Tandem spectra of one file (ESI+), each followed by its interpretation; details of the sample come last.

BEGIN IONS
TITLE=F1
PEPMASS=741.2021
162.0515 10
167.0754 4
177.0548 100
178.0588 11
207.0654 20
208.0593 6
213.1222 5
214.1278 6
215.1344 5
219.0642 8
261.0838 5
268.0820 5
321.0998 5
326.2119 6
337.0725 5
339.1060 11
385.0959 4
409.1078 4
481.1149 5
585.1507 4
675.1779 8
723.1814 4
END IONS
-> Ion C36H37O17+, likely [M+H]+ of C36H36O17; structure open. A better scan would help confirm this. RT 229 s.

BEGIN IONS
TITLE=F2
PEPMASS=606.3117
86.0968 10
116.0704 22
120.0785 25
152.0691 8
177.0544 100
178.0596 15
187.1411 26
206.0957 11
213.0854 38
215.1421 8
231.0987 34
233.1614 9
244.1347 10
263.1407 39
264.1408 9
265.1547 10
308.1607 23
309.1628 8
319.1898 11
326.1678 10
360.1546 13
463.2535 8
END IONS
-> Fragments with one fitting formula: 116.0704 C5H10NO2+, 86.0968 C5H12N+. No formula scored well. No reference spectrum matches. RT 229 s.

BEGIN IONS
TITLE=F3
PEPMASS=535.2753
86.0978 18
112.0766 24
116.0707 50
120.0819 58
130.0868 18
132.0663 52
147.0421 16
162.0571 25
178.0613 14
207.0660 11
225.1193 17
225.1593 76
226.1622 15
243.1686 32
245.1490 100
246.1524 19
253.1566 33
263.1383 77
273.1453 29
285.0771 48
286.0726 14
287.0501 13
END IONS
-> Fragment formulas: 263.1383 C14H19N2O3+, 245.1490 C11H21N2O4+. Ion C26H39N4O8+, likely [M+H]+ of C26H38N4O8; structure open. RT 229 s.

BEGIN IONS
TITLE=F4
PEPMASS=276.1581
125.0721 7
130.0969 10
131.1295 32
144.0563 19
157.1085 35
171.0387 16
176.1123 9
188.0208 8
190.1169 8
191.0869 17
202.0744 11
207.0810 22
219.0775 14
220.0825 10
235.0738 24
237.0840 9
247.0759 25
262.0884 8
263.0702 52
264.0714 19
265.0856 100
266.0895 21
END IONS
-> Fragments with one fitting formula: 131.1295 C5H15N4+, 130.0969 C5H12N3O+. No formula scored well. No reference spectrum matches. RT 230 s.

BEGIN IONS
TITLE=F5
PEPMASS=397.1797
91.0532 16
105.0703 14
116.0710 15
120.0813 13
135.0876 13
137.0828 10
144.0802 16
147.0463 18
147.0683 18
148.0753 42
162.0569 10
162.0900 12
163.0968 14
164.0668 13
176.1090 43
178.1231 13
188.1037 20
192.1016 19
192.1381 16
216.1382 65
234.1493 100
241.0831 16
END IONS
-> Fragments with one fitting formula: 144.0802 C10H10N+, 120.0813 C8H10N+, 116.0710 C5H10NO2+, 105.0703 C8H9+, 91.0532 C7H7+. Often a marker: 91.0532 (benzyl or tropylium); isomers are possible. No formula scored well. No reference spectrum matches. RT 232 s.

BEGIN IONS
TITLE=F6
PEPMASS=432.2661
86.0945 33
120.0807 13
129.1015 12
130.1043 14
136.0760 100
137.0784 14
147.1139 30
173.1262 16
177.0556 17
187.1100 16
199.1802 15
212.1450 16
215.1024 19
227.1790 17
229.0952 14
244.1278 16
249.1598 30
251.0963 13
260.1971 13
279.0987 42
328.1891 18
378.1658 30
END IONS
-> Fragments with one fitting formula: 136.0760 C8H10NO+, 120.0807 C8H10N+. Often a marker: 136.0760 (tyrosine immonium); isomers are possible. No formula scored well. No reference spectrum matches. RT 238 s.

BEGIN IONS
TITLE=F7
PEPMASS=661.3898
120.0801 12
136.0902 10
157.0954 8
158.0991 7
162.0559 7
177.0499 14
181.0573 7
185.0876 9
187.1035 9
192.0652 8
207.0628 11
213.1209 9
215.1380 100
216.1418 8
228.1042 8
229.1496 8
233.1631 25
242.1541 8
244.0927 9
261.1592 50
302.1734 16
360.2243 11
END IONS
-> Ion C33H53N6O8+, likely [M+H]+ of C33H52N6O8; structure open. A better scan would help confirm this. RT 240 s.
Candidates for C33H52N6O8 [M+H]+, with the chance of each: CC(C)CC(NC(=O)C(N)Cc1ccccc1)C(=O)NC(C(=O)NC(CO)C(=O)N1CCCC1C(=O)NC(C(=O)O)C(C)C)C(C)C (in silico) 8% | CCC(C)C(NC(=O)C(N)Cc1ccccc1)C(=O)NC(C(=O)NC(CO)C(=O)N1CCCC1C(=O)NC(C(=O)O)C(C)C)C(C)C (in silico) 4% | something else 88%

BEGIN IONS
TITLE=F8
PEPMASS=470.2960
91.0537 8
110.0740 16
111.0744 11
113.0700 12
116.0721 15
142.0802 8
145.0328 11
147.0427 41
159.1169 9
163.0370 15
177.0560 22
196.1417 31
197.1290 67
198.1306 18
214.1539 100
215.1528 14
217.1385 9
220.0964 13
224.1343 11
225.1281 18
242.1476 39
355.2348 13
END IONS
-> Fragments with one fitting formula: 159.1169 C12H15+, 113.0700 C5H9N2O+, 91.0537 C7H7+. No formula scored well. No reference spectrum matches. RT 243 s.

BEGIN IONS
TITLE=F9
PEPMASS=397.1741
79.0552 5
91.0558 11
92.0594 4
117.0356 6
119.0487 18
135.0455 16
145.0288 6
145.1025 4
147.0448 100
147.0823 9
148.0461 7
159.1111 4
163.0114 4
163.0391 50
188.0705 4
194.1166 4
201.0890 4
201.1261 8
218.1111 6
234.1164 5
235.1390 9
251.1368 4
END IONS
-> Ion C22H25N2O5+, likely [M+H]+ of C22H24N2O5; structure open. Likely class: Cinnamic acids and derivatives. RT 244 s.
Candidates for C22H24N2O5 [M+H]+, with the chance of each: O=C(C=Cc1ccc(O)cc1)NCCCCNC(=O)C=Cc1ccc(O)c(O)c1 40% | something else 60%

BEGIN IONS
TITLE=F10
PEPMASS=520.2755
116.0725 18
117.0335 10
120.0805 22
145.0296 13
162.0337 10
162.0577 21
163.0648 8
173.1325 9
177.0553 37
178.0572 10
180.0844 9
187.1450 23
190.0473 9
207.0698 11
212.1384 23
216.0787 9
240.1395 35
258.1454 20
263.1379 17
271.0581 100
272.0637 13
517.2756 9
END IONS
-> Fragments with one fitting formula: 173.1325 C13H17+, 120.0805 C8H10N+. Often a marker: 120.0805 (phenylalanine immonium); isomers are possible. No formula scored well. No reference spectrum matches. RT 244 s.

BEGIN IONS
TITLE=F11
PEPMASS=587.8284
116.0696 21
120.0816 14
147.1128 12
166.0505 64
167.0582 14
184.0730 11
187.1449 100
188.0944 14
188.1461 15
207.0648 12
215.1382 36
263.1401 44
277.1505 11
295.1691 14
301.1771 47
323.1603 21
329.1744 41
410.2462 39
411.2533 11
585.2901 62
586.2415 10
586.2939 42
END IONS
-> Fragments with one fitting formula: 147.1128 C6H15N2O2+, 116.0696 C5H10NO2+. No formula scored well. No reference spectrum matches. RT 246 s.

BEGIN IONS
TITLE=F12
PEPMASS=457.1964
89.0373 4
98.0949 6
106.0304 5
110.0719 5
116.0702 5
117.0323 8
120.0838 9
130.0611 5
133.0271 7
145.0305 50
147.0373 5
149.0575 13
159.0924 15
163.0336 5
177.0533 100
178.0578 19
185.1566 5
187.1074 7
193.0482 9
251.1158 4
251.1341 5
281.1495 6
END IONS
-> Ion C24H29N2O7+, likely [M+H]+ of C24H28N2O7; structure open. Likely class: Cinnamic acids and derivatives. RT 247 s.

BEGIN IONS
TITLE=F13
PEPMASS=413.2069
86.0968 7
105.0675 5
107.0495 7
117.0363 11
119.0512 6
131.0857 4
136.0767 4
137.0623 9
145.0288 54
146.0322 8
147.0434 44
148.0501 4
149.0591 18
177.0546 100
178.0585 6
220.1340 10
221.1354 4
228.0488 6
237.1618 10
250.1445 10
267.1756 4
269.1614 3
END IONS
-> Main product ions: 177.0546 C10H9O3+, 149.0591 C9H9O2+, 147.0434 C9H7O2+, 145.0288 C9H5O2+. Ion C23H29N2O5+, likely [M+H]+ of C23H28N2O5; structure open. RT 248 s.
Candidates for C23H28N2O5 [M+H]+, with the chance of each: COc1cc(C=CC(=O)NCCCCNC(=O)CCc2ccc(O)cc2)ccc1O (in silico) 15% | COc1cc(C=CC(=O)N(CCCCN)C(=O)CCc2ccc(O)cc2)ccc1O (in silico) 3% | something else 82%

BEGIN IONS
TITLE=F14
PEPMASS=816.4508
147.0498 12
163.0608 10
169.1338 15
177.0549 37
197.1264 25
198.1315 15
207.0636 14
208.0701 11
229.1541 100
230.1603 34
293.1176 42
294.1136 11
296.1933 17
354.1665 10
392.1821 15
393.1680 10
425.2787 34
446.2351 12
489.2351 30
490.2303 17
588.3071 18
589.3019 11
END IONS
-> Fragments with one fitting formula: 169.1338 C9H17N2O+. No formula scored well. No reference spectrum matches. RT 249 s.

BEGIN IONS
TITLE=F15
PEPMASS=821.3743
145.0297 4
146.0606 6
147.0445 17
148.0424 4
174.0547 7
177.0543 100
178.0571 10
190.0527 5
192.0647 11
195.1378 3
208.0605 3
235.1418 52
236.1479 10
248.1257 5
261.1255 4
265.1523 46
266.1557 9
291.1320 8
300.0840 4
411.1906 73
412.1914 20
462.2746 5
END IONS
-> Best ion formula, uncertain: C46H53N4O10+. RT 260 s.

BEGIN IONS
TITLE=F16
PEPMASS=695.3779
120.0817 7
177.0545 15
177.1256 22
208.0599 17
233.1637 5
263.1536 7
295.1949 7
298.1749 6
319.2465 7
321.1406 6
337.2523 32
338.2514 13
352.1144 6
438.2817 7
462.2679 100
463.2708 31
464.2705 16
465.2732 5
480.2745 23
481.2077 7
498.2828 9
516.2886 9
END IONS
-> Best ion formula, uncertain: C32H59N2O12S+. This ion alone may not settle the call. RT 261 s.

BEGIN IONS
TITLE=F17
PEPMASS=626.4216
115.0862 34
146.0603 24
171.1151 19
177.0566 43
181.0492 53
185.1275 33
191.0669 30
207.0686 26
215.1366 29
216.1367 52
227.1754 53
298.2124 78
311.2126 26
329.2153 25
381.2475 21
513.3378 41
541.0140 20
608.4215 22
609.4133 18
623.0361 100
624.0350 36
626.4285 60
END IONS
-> Fragments with one fitting formula: 115.0862 C5H11N2O+. No formula scored well. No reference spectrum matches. RT 272 s.

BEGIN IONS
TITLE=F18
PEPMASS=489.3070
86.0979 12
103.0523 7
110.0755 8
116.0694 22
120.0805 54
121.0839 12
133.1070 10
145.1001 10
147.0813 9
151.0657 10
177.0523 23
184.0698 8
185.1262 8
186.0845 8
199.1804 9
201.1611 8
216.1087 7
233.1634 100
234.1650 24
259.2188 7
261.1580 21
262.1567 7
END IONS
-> Main product ions: 261.1580 C15H21N2O2+, 233.1634 C14H21N2O+, 120.0805 C8H10N+. Ion C26H41N4O5+, likely [M+H]+ of C26H40N4O5; structure open. RT 273 s.

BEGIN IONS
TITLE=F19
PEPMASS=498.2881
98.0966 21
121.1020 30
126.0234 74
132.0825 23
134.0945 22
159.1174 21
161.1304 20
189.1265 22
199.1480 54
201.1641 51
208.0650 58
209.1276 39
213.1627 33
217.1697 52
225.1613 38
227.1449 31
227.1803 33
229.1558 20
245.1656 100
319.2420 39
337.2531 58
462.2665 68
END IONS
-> Mass differences fit 2 H2O to 462.2665. Fragment formulas: 462.2665 C26H40NO4S+, 337.2531 C24H33O+. The ion is C26H44NO6S+. RT 273 s.

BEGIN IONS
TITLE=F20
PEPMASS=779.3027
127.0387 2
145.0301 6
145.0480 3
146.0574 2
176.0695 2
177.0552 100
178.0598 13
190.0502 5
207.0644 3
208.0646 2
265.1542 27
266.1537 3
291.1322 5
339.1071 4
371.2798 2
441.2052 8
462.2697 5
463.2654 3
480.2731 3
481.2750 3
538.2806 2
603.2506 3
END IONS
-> Main product ions: 265.1542 C14H21N2O3+, 190.0502 C10H8NO3+, 177.0552 C10H9O3+. Ion C40H47N2O14+, likely [M+H]+ of C40H46N2O14; structure open. RT 274 s.

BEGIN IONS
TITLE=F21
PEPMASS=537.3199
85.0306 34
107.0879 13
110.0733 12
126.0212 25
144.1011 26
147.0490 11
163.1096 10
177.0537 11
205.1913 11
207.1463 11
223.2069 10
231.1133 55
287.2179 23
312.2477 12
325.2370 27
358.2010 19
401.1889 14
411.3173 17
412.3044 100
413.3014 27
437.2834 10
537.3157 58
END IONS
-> No formula scored well. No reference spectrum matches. RT 290 s.

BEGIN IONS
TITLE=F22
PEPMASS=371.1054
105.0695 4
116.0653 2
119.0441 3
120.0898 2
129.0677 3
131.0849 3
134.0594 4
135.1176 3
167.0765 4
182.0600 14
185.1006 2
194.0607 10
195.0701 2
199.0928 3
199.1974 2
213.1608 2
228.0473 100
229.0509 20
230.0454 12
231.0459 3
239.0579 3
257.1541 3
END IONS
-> Tentative formulas, best first: C19H19N2O4S+, score 0.78. Top candidate: [M+H]+ of C19H18N2O4S. Assuming C19H19N2O4S+: main product ions: 230.0454 C12H8NO4+, 228.0473 C13H10NOS+, 182.0600 C12H8NO+. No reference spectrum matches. RT 301 s.

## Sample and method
Organism: Mus musculus
Mass spectrometer: maXis
Sample: extract: methanol-water (7:3); health: healthy; background: antibiotic treated (ampicillin, vancomycin, neomycin, metronidazole); material: feces; treatment: gavage of Glycocholic acid; method: C18 reverse phase, ESI positive, maXis Impact HD
Title: Antibiotic Mice All Tissue
Accession: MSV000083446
